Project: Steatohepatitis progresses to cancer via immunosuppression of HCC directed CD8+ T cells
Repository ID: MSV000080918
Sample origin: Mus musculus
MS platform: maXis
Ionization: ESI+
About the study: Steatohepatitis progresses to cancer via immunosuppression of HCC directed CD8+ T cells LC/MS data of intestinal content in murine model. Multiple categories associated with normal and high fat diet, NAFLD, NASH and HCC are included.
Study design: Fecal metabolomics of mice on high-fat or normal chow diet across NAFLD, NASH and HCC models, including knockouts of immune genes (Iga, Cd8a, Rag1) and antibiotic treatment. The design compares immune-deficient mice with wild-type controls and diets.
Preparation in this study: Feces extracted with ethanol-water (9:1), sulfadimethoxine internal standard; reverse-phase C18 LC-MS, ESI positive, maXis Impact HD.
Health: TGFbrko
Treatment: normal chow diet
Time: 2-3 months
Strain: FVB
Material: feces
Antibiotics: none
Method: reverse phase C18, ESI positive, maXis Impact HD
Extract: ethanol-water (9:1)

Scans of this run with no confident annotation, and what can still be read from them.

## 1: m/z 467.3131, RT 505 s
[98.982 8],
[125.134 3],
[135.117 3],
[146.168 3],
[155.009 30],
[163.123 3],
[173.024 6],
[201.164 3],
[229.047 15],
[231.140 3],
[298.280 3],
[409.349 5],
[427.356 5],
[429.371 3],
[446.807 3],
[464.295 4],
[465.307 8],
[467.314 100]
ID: Tentatively the lipid LPA 20:0 (C23H47O7P, [M+H]+).

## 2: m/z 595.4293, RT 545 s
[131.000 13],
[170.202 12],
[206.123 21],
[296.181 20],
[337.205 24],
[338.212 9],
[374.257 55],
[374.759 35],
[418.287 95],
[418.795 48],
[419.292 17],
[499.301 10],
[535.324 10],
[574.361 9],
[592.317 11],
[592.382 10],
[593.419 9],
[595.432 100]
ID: No confident match or formula.

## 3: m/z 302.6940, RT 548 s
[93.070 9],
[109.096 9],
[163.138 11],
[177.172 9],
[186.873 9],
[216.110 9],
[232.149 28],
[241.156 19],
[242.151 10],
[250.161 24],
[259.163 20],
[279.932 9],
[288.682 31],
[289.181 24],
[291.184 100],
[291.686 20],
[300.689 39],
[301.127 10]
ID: By mass alone: 93.070 C7H9+.

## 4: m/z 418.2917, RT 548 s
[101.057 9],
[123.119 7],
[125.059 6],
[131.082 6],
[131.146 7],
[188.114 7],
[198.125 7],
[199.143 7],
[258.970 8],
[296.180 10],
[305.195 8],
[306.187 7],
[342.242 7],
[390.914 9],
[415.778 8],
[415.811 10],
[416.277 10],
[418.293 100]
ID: Tentative composition C23H41NNaO4+. Another ion of the same compound would help confirm this.

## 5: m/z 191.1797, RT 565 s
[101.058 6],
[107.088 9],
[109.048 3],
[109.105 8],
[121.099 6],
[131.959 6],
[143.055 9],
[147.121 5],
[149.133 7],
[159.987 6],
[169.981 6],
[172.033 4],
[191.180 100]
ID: Tentative composition C14H23+.

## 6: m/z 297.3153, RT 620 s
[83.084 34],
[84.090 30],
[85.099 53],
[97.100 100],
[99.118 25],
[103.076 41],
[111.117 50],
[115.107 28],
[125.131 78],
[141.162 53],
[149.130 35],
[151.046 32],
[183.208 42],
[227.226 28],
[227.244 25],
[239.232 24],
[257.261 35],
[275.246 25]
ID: C20H41O+; most likely C20H40O as [M+H]+. No structure assigned. Some main peaks are unassigned, so the spectrum may be mixed.

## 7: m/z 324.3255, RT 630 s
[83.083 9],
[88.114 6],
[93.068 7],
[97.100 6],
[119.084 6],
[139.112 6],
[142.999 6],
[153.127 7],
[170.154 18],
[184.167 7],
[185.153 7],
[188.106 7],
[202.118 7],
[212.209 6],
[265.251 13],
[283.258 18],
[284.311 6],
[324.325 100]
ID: Tentative composition C21H42NO+.

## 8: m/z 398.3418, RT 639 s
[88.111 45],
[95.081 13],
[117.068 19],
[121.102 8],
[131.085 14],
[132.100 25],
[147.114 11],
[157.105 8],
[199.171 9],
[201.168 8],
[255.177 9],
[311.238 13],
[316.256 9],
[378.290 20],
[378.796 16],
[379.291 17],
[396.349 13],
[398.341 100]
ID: Tentative composition C27H44NO+.

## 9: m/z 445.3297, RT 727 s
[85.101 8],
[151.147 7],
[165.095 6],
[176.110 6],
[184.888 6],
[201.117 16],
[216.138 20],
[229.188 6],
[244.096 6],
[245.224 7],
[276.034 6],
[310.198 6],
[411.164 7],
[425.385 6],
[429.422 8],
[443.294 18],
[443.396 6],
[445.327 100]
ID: By mass alone: 151.147 C11H19+, 85.101 C6H13+.

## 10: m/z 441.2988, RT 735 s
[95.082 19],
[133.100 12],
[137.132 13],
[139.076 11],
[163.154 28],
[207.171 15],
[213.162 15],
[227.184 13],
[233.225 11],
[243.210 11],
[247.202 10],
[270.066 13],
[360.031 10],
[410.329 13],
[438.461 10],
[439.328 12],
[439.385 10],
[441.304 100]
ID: By mass alone: 139.076 C8H11O2+, 137.132 C10H17+.

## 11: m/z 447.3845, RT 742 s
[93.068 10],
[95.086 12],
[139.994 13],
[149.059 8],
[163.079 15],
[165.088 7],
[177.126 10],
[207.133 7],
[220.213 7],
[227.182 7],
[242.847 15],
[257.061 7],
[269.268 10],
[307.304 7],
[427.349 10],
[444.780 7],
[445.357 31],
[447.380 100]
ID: By mass alone: 95.086 C7H11+.

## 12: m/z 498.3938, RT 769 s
[145.091 8],
[154.965 9],
[170.985 8],
[173.084 17] (C11H11NO+•),
[188.109 8],
[201.116 32],
[207.100 8],
[216.139 100] (C14H18NO+),
[217.144 18],
[273.158 8],
[284.817 11],
[286.222 8],
[296.260 8],
[296.938 8],
[402.350 12] (C27H46O2+•),
[431.352 9] (C28H47O3+),
[458.300 8],
[475.308 8]
ID: Tentative composition C32H52NO3+. (p = 0.63)

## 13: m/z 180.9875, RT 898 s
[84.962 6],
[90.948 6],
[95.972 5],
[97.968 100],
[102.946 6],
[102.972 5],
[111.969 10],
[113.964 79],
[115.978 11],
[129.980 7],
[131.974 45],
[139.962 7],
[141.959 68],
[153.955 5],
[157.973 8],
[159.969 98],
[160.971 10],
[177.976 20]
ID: Likely inorganic or metal-containing ion. (p = 0.80)
